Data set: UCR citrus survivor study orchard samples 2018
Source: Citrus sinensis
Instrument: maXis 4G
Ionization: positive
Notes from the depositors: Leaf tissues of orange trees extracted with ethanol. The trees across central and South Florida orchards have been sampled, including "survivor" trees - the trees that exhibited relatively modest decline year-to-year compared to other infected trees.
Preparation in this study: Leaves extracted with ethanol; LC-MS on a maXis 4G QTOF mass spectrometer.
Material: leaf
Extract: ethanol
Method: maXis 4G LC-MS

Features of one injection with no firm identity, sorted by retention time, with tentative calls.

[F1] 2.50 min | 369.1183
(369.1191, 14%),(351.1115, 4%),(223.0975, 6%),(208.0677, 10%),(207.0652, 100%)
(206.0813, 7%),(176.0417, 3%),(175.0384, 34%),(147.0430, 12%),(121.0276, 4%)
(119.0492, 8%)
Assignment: Composition C17H21O9+; not identified further. This scan alone may not settle the call.

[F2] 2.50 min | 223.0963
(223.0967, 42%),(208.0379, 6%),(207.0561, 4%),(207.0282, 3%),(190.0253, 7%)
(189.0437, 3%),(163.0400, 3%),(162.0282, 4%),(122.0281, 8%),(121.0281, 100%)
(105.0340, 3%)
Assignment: Likely formula C12H14O4 ([M+H]+, ion C12H15O4+). Class: Benzene and substituted derivatives. This scan alone may not settle the call.
Fragment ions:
- 223.0967: C12H15O4+ (precursor)
- 121.0281: C7H5O2+

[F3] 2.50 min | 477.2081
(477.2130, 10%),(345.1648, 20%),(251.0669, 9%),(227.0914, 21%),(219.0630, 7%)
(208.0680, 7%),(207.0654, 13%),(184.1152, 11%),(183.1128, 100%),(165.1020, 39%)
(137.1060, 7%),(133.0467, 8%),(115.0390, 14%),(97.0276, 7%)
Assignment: Precursor loses C5H8O4 to 345.1648. Small ions: 97.0276 C5H5O2+. Formula: undetermined. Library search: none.

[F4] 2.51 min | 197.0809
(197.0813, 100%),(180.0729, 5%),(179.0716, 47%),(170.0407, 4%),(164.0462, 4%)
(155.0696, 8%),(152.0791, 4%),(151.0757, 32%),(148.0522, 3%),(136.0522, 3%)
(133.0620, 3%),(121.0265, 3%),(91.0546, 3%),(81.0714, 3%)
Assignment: Precursor loses C2H2O to 155.0696, CH2O2 to 151.0757. Small ions: 155.0696 C8H11O3+. Formula: undetermined. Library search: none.

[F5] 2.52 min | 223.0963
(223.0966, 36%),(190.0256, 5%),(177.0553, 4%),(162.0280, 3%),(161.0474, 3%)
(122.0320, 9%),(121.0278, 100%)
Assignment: Likely formula C12H14O4 ([M+H]+, ion C12H15O4+). Class: Benzene and substituted derivatives. This scan alone may not settle the call.
Fragment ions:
- 223.0966: C12H15O4+ (precursor)
- 121.0278: C7H5O2+

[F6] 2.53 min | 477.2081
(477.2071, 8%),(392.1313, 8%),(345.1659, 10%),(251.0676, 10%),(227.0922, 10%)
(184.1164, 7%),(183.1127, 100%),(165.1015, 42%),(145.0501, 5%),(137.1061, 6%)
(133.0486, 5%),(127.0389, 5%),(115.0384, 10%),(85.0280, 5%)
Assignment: Small ions: 165.1015 C9H13N2O+, 137.1061 C8H13N2+, 115.0384 C5H7O3+, 85.0280 C4H5O2+. Formula: undetermined. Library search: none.

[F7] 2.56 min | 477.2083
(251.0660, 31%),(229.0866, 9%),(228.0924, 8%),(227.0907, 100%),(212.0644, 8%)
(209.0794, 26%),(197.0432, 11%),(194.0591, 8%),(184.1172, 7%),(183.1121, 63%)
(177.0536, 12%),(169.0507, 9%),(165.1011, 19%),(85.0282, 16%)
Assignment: Small ions: 165.1011 C9H13N2O+, 85.0282 C4H5O2+. Formula: undetermined. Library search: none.

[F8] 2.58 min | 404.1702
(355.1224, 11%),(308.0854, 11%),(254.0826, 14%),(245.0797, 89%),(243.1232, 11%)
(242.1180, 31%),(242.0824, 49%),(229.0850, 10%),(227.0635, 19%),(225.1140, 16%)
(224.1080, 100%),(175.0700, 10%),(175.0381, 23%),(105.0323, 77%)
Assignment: Ion formula probably C21H26NO7+. This scan alone may not settle the call.

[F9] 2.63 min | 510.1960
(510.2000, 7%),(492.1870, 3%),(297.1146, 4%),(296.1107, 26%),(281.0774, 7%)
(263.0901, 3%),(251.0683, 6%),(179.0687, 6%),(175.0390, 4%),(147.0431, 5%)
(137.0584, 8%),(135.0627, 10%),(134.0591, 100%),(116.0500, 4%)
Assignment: Ion formula probably C24H32NO11+.
Fragment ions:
- 510.2000: C24H32NO11+ (precursor)
- 296.1107: C14H18NO6+
- 251.0683: C16H11O3+
- 179.0687: C10H11O3+
- 147.0431: C9H7O2+
- 137.0584: C8H9O2+
- 134.0591: C8H8NO+

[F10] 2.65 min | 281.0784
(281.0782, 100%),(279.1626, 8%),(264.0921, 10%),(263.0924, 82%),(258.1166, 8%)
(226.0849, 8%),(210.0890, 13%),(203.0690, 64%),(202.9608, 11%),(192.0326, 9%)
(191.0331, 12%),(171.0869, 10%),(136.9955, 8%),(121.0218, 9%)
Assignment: Ion formula probably C15H14NaO4+. This scan alone may not settle the call.

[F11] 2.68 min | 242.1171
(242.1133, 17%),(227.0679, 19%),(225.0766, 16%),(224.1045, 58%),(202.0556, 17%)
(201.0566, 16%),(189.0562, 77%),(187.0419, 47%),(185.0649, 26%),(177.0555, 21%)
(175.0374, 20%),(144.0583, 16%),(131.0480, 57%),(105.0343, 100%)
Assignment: Likely formula C15H15NO2 ([M+H]+, ion C15H16NO2+).

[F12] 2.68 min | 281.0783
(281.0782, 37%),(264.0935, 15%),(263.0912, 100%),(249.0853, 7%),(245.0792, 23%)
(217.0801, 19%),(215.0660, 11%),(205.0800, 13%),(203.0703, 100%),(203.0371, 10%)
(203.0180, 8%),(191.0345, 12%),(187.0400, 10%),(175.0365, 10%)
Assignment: Ion formula probably C15H14NaO4+. This scan alone may not settle the call.

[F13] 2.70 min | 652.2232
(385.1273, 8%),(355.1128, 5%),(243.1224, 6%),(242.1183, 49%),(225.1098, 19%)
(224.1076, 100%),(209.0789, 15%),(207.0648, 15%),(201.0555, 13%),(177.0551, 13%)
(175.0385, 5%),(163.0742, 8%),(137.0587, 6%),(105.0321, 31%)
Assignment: Ion formula probably C30H38NO15+.

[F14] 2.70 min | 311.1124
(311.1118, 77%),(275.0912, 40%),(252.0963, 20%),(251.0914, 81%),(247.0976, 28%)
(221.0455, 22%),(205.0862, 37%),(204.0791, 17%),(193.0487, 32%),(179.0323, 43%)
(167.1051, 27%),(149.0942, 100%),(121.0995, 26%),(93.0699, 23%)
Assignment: Ion formula probably C15H19O7+. This scan alone may not settle the call.

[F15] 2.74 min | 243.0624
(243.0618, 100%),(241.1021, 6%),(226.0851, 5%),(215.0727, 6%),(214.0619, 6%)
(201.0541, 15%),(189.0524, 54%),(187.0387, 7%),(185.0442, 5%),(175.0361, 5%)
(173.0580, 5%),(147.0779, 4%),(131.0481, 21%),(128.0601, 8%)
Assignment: Ion formula probably C12H12NaO4+.

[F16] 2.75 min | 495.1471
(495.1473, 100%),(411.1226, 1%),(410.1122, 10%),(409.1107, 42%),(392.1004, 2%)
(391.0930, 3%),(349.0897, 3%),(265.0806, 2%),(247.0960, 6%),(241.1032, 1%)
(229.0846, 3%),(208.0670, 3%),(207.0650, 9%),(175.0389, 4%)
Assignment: Likely COc1cc(C=CC(=O)OCC2OC(OC(C)(C)C(=O)O)C(O)C(O)C2O)cc(OC)c1O or a close isomer (C21H28O12, [M+Na]+). Class: Cinnamic acids and derivatives.
Fragment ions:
- 495.1473: C21H28NaO12+ (precursor)
- 409.1107: C19H21O10+ loss of C2H7NaO2
- 349.0897: C17H17O8+
- 247.0960: C14H15O4+
- 229.0846: C14H13O3+
- 207.0650: C11H11O4+
- 175.0389: C10H7O3+
Candidates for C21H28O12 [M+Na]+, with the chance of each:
- COc1cc(C=CC(=O)OCC2OC(OC(C)(C)C(=O)O)C(O)C(O)C2O)cc(OC)c1O 71%
- other 29%

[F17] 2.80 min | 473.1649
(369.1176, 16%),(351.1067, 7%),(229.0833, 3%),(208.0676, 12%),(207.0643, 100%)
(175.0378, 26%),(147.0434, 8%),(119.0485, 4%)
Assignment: Tentatively COc1cc(C=CC(=O)OCC2OC(OC(C)(C)C(=O)O)C(O)C(O)C2O)cc(OC)c1O or a related isomer (C21H28O12, [M+H]+). Class: Cinnamic acids and derivatives.
Fragment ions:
- 351.1067: C17H19O8+
- 207.0643: C11H11O4+
- 175.0378: C10H7O3+
- 147.0434: C9H7O2+
- 119.0485: C8H7O+
Candidates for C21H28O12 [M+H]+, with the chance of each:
- COc1cc(C=CC(=O)OCC2OC(OC(C)(C)C(=O)O)C(O)C(O)C2O)cc(OC)c1O 52%
- other 48%

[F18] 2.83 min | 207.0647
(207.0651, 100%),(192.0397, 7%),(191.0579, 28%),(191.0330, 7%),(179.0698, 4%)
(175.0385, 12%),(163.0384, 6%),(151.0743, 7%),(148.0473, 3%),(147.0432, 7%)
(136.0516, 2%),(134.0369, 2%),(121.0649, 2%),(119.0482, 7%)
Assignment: Composition C11H11O4+; not identified further.
Fragment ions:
- 207.0651: C11H11O4+ (precursor)
- 192.0397: C10H8O4+•
- 191.0330: C10H7O4+ loss of CH4
- 179.0698: C10H11O3+ loss of CO
- 175.0385: C10H7O3+ loss of CH4O
- 163.0384: C9H7O3+ loss of C2H4O
- 151.0743: C9H11O2+ loss of C2O2
- 147.0432: C9H7O2+ loss of C2H4O2
- 121.0649: C8H9O+ loss of C3H2O3
- 119.0482: C8H7O+ loss of C3H4O3

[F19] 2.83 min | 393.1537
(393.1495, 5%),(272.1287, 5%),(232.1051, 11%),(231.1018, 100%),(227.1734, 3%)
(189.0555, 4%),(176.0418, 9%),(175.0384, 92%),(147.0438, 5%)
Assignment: Ion formula probably C20H25O8+. This scan alone may not settle the call.

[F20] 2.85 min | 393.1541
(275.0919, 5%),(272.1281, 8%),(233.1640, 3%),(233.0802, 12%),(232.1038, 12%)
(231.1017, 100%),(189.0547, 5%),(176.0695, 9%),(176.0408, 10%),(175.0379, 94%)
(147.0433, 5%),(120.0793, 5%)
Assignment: Composition C20H25O8+; not identified further. This scan alone may not settle the call.

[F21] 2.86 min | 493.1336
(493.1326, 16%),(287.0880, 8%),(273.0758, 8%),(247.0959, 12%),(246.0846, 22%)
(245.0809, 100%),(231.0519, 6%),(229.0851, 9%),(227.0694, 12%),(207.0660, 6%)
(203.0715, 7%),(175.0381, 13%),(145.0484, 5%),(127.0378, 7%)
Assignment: Composition C23H25O12+; not identified further. This scan alone may not settle the call.

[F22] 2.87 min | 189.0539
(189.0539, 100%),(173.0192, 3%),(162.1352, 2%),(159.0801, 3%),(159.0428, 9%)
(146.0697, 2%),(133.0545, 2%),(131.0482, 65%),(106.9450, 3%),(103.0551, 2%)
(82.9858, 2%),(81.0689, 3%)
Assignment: Composition C11H9O3+; not identified further. This scan alone may not settle the call.
Fragment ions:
- 189.0539: C11H9O3+ (precursor)
- 159.0428: C10H7O2+ loss of CH2O
- 131.0482: C9H7O+ loss of C2H2O2
Candidates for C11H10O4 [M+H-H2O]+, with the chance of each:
- 8-(hydroxymethyl)-7-methoxy-2H-chromen-2-one, COc1ccc2ccc(=O)oc2c1CO 10%
- other 90%

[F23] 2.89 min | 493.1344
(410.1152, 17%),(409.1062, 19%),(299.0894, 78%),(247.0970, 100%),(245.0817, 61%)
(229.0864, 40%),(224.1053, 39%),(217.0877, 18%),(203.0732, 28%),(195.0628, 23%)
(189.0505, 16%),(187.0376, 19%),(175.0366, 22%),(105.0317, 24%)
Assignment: Ion formula probably C23H25O12+. This scan alone may not settle the call.

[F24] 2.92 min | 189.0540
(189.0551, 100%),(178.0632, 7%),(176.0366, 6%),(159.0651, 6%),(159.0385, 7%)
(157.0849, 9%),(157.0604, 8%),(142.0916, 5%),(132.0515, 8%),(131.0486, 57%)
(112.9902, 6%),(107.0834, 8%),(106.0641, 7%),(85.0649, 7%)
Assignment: Composition C11H9O3+; not identified further.

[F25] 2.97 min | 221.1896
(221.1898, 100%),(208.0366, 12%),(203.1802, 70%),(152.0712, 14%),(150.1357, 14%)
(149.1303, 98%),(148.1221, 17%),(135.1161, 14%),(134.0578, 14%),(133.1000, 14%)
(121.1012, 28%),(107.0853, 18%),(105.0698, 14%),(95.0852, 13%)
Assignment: Composition C15H25O+; not identified further. This scan alone may not settle the call.

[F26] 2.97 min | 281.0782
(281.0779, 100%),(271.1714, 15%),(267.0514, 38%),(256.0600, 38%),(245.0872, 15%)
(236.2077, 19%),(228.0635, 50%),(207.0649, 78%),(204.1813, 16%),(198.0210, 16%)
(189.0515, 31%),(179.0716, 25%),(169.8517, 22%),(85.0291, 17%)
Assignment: Ion formula probably C15H14NaO4+. This scan alone may not settle the call. Some main peaks are unassigned, so the spectrum may be mixed.

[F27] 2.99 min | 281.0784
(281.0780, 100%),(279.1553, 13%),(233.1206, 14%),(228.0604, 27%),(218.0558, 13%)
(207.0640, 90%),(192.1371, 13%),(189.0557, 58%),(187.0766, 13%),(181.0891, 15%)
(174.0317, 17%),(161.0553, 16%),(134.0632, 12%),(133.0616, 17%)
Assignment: Ion formula probably C15H14NaO4+. This scan alone may not settle the call.

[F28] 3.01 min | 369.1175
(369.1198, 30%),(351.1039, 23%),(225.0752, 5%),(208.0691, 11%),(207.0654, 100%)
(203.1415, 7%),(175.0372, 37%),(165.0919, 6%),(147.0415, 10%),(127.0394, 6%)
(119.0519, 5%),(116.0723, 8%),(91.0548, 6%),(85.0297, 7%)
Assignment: Composition C17H21O9+; not identified further. May be an in-source fragment.

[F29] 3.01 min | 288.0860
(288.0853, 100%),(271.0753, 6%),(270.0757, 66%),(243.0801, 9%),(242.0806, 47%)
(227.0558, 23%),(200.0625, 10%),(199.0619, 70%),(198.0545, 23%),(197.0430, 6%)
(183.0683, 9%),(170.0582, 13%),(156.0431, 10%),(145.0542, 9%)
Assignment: Likely formula C15H13NO5 ([M+H]+, ion C15H14NO5+).
Fragment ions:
- 288.0853: C15H14NO5+ (precursor)
- 242.0806: C14H12NO3+ loss of CH2O2
- 227.0558: C13H9NO3+•
- 199.0619: C12H9NO2+•
- 198.0545: C12H8NO2+ loss of C3H6O3
- 197.0430: C9H9O5+ loss of C6H5N
- 170.0582: C11H8NO+
- 156.0431: C10H6NO+
